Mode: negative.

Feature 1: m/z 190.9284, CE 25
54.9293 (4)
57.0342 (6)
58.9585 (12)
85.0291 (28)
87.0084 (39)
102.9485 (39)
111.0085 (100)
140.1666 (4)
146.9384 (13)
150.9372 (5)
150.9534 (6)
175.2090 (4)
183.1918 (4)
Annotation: Reads as inorganic or metal-containing ion. The spectrum may be mixed. tR 4.8 min.

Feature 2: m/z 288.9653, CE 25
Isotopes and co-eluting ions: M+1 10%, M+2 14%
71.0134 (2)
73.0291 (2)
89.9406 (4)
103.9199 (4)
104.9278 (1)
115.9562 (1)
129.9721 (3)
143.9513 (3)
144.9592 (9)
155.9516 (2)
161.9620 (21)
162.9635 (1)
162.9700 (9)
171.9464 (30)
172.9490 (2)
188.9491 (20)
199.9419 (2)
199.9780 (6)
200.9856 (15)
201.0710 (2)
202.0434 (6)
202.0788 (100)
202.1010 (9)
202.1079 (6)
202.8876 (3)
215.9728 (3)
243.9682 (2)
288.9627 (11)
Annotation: Reads as inorganic or metal-containing ion. tR 5.0 min.

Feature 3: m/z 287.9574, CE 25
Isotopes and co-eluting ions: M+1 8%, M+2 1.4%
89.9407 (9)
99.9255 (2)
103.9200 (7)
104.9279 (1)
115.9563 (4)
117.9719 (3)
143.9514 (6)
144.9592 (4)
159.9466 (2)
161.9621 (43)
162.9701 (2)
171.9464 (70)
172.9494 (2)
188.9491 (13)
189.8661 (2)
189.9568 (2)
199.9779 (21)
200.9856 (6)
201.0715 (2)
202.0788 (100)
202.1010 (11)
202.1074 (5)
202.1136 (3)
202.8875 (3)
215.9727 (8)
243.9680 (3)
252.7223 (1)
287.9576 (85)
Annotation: Reads as inorganic or metal-containing ion. tR 5.2 min.

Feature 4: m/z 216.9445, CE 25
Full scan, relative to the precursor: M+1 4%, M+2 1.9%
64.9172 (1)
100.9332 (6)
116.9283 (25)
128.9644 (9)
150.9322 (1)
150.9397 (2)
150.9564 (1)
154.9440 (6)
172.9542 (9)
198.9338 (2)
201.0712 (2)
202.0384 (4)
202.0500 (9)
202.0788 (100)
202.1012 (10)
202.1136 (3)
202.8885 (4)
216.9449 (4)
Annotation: Reads as inorganic or metal-containing ion. tR 5.2 min.

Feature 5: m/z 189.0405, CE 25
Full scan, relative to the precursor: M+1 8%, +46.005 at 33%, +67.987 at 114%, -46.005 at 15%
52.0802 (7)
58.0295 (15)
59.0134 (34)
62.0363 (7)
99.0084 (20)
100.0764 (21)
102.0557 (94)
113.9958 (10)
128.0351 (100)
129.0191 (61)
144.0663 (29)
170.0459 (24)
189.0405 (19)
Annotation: Losses from the precursor: C2H4O2 to 129.0191. tR 5.2 min.

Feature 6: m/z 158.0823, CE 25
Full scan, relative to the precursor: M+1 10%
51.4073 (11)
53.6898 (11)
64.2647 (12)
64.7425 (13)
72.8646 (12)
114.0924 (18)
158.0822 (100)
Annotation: Ion formula C7H12NO3-; adduct and structure open. This scan alone may not settle the call. tR 5.3 min.

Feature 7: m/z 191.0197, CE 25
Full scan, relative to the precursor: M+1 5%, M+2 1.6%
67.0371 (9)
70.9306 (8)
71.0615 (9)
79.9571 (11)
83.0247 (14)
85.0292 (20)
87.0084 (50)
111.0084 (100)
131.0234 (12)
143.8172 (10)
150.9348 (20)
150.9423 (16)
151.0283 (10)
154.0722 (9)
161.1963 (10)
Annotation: [M-H]- of C6H8O7; a weak lead is Citric acid, O=C(O)CC(O)(CC(=O)O)C(=O)O or something close to it. Class: Carboxylic acids and derivatives. tR 5.3 min.
Assigned peaks: 111.0084 C5H3O3- | 87.0084 C3H3O3- | 85.0292 C4H5O2-
Ranked candidates for C6H8O7 [M-H]-: Citric acid, O=C(O)CC(O)(CC(=O)O)C(=O)O (0.39) | 2-(dioxiran-3-ylmethyl)-2-hydroxybutanedioic acid, O=C(O)CC(O)(CC1OO1)C(=O)O (0.06) | not listed (0.55)

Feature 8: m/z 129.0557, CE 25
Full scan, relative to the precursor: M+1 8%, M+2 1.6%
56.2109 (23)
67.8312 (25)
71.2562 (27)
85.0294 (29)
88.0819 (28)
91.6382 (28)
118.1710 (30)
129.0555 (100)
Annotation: Ion formula C6H9O3-; adduct and structure open. This scan alone may not settle the call. Much of the strong signal is not assigned to this ion. tR 5.5 min.

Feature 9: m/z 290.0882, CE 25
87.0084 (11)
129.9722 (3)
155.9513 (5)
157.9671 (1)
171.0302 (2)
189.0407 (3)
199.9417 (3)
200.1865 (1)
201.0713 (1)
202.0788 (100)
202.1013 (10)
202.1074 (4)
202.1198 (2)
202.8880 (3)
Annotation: No confident match or formula. The spectrum may be mixed. tR 5.8 min.

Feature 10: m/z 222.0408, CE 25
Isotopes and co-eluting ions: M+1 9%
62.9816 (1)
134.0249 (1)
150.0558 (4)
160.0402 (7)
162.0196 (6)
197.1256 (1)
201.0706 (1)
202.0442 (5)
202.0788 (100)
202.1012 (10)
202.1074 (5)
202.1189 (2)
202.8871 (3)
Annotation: Ion C10H8NO5-, likely [M-H]- of C10H9NO5; structure open. Much of the strong signal is not assigned to this ion. tR 5.9 min.

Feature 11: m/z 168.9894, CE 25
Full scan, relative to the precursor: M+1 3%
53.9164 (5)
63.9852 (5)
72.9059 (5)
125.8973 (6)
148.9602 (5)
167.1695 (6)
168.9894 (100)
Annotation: Reads as inorganic or metal-containing ion. tR 5.9 min.

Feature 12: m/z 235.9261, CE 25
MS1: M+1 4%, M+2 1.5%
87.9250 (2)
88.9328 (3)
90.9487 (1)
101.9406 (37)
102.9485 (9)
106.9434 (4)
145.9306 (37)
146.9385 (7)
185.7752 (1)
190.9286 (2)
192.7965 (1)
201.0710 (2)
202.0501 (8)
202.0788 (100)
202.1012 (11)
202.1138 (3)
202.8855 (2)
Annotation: Reads as inorganic or metal-containing ion. tR 6.1 min.

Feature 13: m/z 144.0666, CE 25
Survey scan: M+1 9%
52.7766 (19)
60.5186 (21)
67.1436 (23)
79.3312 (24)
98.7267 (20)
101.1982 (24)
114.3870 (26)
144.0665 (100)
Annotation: Ion formula probably C6H10NO3-. This scan alone may not settle the call. tR 6.1 min.

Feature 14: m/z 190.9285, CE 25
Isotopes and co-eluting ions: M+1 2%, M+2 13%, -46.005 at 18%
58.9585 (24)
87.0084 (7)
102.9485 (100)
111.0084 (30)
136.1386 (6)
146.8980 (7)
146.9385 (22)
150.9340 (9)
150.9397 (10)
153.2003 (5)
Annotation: Reads as inorganic or metal-containing ion. tR 6.4 min.

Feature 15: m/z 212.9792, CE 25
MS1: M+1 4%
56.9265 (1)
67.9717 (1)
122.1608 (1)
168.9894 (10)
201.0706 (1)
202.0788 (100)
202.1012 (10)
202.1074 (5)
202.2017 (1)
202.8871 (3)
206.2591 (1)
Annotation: Ion formula C4F7O2-; adduct and structure open. Much of the strong signal is not assigned to this ion. tR 6.5 min.

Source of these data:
Sample origin: Homo sapiens
Instrument: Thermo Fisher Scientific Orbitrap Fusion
Preparation in this study: Milk and stool extracted with ice-cold methanol (stool in methanol:water 1:1, bead-beaten), diluted 1:10; reversed-phase Luna C18 LC, Orbitrap Fusion, positive and negative mode, 120,000 resolution.
Sample: clinical group: maternal vitamin D deficient (25-D <20 ng/mL); material: infant stool; extract: methanol; sample source: Infant Stool MS Ionization; vitamin d status: Low
Data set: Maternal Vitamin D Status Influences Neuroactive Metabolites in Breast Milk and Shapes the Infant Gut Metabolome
